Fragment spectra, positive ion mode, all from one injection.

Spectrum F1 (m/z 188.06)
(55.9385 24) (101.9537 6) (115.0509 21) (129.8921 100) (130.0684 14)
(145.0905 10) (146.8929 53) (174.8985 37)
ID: Likely inorganic or metal-containing ion. (p = 0.80). Eluted at 9.8 min.

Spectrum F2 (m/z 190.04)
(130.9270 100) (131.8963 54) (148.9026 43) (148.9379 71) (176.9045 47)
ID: Likely inorganic or metal-containing ion. A better scan would help confirm this. (p = 0.78). Eluted at 9.8 min.

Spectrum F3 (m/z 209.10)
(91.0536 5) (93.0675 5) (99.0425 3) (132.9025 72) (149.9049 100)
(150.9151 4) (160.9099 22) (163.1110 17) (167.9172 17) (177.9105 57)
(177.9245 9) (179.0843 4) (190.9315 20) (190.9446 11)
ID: Likely inorganic or metal-containing ion. (p = 0.80). Eluted at 9.8 min.

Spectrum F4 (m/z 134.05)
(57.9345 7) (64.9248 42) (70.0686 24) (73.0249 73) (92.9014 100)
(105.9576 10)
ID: Likely inorganic or metal-containing ion. A better scan would help confirm this. (p = 0.78). Eluted at 9.8 min.

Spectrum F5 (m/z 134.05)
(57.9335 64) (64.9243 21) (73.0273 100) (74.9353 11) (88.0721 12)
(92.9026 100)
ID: Likely inorganic or metal-containing ion. A better scan would help confirm this. (p = 0.78). Eluted at 9.8 min.

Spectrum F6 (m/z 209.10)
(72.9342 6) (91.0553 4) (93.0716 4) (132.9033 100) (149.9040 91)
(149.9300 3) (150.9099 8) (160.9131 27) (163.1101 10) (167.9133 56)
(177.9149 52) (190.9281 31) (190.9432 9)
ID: Likely inorganic or metal-containing ion. (p = 0.80). Eluted at 9.8 min.

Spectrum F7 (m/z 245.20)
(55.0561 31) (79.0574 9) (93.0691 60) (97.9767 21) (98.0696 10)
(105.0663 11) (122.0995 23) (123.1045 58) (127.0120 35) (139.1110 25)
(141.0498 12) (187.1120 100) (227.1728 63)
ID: Likely inorganic or metal-containing ion. A better scan would help confirm this. (p = 0.78). Eluted at 9.7 min.

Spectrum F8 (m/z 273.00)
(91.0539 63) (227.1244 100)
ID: Likely inorganic or metal-containing ion. A better scan would help confirm this. (p = 0.78). Eluted at 9.8 min.

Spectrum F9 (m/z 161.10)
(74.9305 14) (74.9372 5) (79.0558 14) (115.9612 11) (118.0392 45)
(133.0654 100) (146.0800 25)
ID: Likely inorganic or metal-containing ion. A better scan would help confirm this. (p = 0.78). Eluted at 9.8 min.

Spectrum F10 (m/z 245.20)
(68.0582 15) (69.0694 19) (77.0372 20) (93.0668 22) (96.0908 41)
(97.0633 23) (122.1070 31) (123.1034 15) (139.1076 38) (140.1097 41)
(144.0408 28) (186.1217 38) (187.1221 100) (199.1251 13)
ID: Likely inorganic or metal-containing ion. A better scan would help confirm this. (p = 0.78). Eluted at 9.8 min.

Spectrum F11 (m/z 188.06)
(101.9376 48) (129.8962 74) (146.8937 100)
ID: Likely inorganic or metal-containing ion. A better scan would help confirm this. (p = 0.78). Eluted at 9.8 min.

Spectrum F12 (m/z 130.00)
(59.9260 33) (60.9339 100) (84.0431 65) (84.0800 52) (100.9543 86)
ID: Likely inorganic or metal-containing ion. (p = 0.80). Eluted at 9.8 min.

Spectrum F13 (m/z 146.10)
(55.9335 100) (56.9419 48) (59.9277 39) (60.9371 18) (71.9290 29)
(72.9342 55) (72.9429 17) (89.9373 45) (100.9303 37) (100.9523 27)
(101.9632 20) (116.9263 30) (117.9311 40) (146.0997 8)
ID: Likely inorganic or metal-containing ion. (p = 0.80). Eluted at 9.8 min.

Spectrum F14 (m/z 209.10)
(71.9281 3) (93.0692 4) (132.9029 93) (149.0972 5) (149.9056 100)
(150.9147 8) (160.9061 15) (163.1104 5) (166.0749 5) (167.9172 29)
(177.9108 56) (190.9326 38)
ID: Likely inorganic or metal-containing ion. (p = 0.80). Eluted at 9.7 min.

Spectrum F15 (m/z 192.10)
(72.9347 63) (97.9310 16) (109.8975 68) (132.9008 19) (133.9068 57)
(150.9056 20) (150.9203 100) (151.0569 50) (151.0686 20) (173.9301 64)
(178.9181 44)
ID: Likely inorganic or metal-containing ion. A better scan would help confirm this. (p = 0.78). Eluted at 9.8 min.

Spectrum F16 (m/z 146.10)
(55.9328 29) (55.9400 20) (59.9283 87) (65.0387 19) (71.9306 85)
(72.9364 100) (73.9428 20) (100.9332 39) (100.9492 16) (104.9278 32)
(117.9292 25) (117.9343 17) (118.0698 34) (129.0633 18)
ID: Likely inorganic or metal-containing ion. (p = 0.80). Eluted at 9.8 min.

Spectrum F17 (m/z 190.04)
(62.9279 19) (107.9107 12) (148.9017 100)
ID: Likely inorganic or metal-containing ion. A better scan would help confirm this. (p = 0.78). Eluted at 9.8 min.

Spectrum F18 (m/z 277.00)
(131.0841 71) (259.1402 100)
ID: Likely inorganic or metal-containing ion. A better scan would help confirm this. (p = 0.78). Eluted at 9.8 min.

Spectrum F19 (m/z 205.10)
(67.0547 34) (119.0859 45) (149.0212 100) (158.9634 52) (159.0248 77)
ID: Likely inorganic or metal-containing ion. A better scan would help confirm this. (p = 0.78). Eluted at 9.8 min.

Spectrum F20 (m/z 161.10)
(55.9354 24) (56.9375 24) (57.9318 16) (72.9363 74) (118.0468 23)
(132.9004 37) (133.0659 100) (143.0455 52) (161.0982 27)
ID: Likely inorganic or metal-containing ion. A better scan would help confirm this. (p = 0.78) The spectrum may be mixed. Eluted at 9.8 min.

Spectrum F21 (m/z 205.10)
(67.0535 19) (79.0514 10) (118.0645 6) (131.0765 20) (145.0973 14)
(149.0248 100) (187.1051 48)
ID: Likely inorganic or metal-containing ion. A better scan would help confirm this. (p = 0.78). Eluted at 9.8 min.

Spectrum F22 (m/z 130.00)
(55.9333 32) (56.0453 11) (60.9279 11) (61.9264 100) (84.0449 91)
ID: Likely inorganic or metal-containing ion. (p = 0.80). Eluted at 9.8 min.

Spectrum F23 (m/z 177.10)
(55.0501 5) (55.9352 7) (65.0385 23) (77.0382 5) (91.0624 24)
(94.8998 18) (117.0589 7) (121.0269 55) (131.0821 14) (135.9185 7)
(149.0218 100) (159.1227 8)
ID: Likely inorganic or metal-containing ion. A better scan would help confirm this. (p = 0.78). Eluted at 9.8 min.

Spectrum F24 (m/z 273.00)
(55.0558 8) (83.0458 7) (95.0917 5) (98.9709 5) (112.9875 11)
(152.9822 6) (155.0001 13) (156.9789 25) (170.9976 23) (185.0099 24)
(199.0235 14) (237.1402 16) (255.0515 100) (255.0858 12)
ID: Likely inorganic or metal-containing ion. A better scan would help confirm this. (p = 0.78). Eluted at 9.8 min.

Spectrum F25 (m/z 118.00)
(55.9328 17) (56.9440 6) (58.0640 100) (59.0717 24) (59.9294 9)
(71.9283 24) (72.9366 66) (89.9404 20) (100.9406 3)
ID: Likely inorganic or metal-containing ion. (p = 0.80). Eluted at 9.8 min.

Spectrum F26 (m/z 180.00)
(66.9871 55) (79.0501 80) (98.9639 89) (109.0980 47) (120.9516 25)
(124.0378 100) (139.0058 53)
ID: Likely inorganic or metal-containing ion. A better scan would help confirm this. (p = 0.78). Eluted at 9.8 min.

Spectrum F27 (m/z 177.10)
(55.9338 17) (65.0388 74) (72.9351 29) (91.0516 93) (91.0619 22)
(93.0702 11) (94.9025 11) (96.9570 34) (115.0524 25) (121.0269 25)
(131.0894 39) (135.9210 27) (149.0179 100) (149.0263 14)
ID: Likely inorganic or metal-containing ion. A better scan would help confirm this. (p = 0.78). Eluted at 9.8 min.

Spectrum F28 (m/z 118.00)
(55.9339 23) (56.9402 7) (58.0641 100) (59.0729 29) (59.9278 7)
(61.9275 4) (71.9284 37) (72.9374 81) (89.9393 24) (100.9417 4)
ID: Likely inorganic or metal-containing ion. (p = 0.80). Eluted at 9.8 min.

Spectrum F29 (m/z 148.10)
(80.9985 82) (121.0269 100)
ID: Likely inorganic or metal-containing ion. A better scan would help confirm this. (p = 0.77). Eluted at 9.8 min.

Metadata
Source: Mus musculus
Acquired on: ABI Sciex 5600 TripleTOF
This injection: material: serum; treatment: none (chow diet); genotype: Ahr heterozygous (Ahr+/-); chromatography: Reversed phase; ACQUITY UPLC BEH C18 (100 x 2.1mm,1.7um)
Project: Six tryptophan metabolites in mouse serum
